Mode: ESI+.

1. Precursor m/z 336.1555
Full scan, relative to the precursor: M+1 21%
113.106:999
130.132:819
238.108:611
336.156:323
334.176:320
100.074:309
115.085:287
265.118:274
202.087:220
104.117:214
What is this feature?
Tentative composition C19H23NNaO3+. This ion alone may not settle the call. Much of the strong signal is not assigned to this ion. Eluted at 5.9 min. Energy setting: 24.

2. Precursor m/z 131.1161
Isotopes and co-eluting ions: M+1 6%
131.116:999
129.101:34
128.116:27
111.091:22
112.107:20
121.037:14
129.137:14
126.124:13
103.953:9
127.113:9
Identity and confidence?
No confident formula. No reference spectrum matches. Eluted at 6.0 min. Energy setting: 8.

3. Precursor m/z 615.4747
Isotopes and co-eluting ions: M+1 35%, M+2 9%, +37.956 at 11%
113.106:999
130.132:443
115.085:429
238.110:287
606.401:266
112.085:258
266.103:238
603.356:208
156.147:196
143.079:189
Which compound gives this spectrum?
Small ions: 130.132 C6H16N3+, 113.106 C6H13N2+, 112.085 C5H10N3+. No confident formula. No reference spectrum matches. Eluted at 6.0 min. Energy setting: 47.

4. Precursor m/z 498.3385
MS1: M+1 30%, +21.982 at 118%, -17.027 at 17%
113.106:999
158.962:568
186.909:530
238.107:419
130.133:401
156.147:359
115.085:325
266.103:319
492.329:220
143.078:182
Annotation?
Small ions: 156.147 C8H18N3+, 130.133 C6H16N3+, 113.106 C6H13N2+. No confident formula. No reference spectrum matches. Eluted at 6.0 min. Energy setting: 37.4.

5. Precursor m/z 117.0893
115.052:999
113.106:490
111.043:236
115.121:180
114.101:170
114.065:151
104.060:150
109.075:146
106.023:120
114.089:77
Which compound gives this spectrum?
No confident formula. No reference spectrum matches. Eluted at 6.2 min. Energy setting: 6.9.

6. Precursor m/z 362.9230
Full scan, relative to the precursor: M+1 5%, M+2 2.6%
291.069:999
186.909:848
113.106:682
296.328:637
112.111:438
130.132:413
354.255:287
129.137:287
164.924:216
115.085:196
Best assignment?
Small ions: 130.132 C6H16N3+, 129.137 C7H17N2+, 115.085 C5H11N2O+, 113.106 C6H13N2+, 112.111 C7H14N+. No confident formula. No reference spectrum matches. Eluted at 6.2 min. Energy setting: 27.

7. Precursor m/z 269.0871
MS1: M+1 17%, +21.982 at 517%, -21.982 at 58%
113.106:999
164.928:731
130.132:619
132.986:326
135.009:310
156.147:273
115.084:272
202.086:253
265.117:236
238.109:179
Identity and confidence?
Small ions: 113.106 C6H13N2+. No confident formula. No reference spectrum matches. Eluted at 6.3 min. Energy setting: 19.

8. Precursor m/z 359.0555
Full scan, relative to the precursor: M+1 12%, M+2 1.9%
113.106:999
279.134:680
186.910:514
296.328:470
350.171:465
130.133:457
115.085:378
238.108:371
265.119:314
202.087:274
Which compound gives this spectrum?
Small ions: 130.133 C6H16N3+, 115.085 C5H11N2O+, 113.106 C6H13N2+. No confident formula. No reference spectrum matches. Eluted at 6.3 min. Energy setting: 26.

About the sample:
Organism: Homo sapiens
Mass spectrometer: Agilent 6550 QTOF
This injection: method: HILIC positive mode; material: follicular fluid; sample source: Follicular fluid; fertility status: Control
Title: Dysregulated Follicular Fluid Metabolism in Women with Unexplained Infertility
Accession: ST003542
